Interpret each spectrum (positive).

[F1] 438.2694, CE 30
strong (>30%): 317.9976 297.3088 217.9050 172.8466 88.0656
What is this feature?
Tentative composition C20H40NO9+. Another ion of the same compound would help confirm this. Some main peaks are unassigned, so the spectrum may be mixed. RT 3 s.

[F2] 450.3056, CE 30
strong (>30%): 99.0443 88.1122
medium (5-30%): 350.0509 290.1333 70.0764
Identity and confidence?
By mass alone: 99.0443 C5H7O2+, 88.1122 C5H14N+. Formula candidates: C22H44NO8+ (score 0.48, explains 51%). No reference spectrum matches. The spectrum may be mixed. RT 7 s.

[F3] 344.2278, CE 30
strong (>30%): 133.0854 [C6H13O3+] 89.0595 [C4H9O2+] 60.0807
medium (5-30%): 327.2025 102.1274 88.1116 61.0014 59.0707
Annotation?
Tentative composition C14H34NO8+. Class: Organooxygen compounds. Confidence 0.89. The spectrum may be mixed. RT 40 s.

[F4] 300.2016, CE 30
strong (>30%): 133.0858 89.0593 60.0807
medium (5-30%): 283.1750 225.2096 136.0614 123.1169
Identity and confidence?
Mass differences fit NH3 to 283.1750. By mass alone: 89.0593 C4H9O2+, 60.0807 C3H10N+. No formula scored well. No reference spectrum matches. RT 41 s.

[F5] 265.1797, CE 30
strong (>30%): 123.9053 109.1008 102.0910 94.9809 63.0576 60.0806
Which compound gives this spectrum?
The ion is C16H25O3+. This scan alone may not settle the call. RT 41 s.

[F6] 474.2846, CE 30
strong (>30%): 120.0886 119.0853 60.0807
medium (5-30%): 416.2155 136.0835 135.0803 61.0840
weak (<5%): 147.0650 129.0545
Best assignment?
By mass alone: 135.0803 C9H11O+, 119.0853 C9H11+, 60.0807 C3H10N+. No formula scored well. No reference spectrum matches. RT 42 s.

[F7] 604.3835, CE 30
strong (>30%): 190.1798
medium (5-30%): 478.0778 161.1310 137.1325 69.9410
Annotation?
By mass alone: 137.1325 C10H17+. Formula candidates: C34H54NO8+ (score 0.45, explains 62%). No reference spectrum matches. RT 42 s.

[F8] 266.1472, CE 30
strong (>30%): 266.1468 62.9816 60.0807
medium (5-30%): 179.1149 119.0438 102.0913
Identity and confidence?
By mass alone: 102.0913 C5H12NO+, 60.0807 C3H10N+. No formula scored well. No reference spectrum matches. RT 46 s.

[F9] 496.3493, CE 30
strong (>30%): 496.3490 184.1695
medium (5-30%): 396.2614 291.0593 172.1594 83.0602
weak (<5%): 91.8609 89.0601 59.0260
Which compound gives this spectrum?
By mass alone: 83.0602 C4H7N2+. Formula candidates: C25H46N5O5+ (score 0.13, explains 55%). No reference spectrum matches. RT 46 s.

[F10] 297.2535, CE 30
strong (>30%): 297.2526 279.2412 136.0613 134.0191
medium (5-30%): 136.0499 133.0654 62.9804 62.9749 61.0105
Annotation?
Tentative composition C17H33N2O2+. Another ion of the same compound would help confirm this. The spectrum may be mixed. RT 46 s.

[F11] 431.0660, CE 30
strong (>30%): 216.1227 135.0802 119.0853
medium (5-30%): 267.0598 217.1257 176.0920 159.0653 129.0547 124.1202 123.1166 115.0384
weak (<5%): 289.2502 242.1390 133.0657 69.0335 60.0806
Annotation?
By mass alone: 159.0653 C7H11O4+, 135.0802 C9H11O+, 129.0547 C6H9O3+, 123.1166 C9H15+, 119.0853 C9H11+, 115.0384 C5H7O3+. No formula scored well. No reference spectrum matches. RT 47 s.

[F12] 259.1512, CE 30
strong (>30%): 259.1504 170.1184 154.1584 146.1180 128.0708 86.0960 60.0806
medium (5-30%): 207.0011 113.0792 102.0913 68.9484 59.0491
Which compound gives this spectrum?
By mass alone: 154.1584 C10H20N+, 102.0913 C5H12NO+, 86.0960 C5H12N+, 60.0806 C3H10N+, 59.0491 C3H7O+. No formula scored well. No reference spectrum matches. The spectrum may be mixed. RT 49 s.

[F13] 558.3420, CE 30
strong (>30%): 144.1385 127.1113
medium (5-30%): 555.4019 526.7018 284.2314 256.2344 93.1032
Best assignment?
By mass alone: 144.1385 C8H18NO+, 127.1113 C8H15O+. Formula candidates: C32H48NO7+ (score 0.30, explains 48%). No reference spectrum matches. RT 55 s.

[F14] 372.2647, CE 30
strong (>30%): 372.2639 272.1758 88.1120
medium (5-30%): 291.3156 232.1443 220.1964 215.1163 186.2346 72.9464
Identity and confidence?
By mass alone: 88.1120 C5H14N+. Formula candidates: C22H34N3O2+ (score 0.33, explains 51%). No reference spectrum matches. RT 64 s.

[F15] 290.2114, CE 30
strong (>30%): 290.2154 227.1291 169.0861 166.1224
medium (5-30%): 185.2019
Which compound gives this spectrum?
Tentative composition C18H28NO2+. RT 69 s.

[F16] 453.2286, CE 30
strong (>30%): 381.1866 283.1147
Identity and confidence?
Tentative composition C21H35NNaO8+. The selected precursor is its M+1 isotope peak. Confidence 0.69. RT 69 s.

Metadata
Source: Caenorhabditis elegans
Mass spectrometer: Thermo Orbitrap ID-X Tribrid
Study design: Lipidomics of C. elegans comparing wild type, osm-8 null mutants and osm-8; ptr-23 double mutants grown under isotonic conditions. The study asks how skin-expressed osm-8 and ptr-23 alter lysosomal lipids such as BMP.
This injection: genotype: osm-8(dr170) mutant; medium: NGM plates with OP50, 51 mM NaCl; method: positive mode lipidomics, C18; material: whole worms (day 1 adults); time: day 1 adult
Dataset: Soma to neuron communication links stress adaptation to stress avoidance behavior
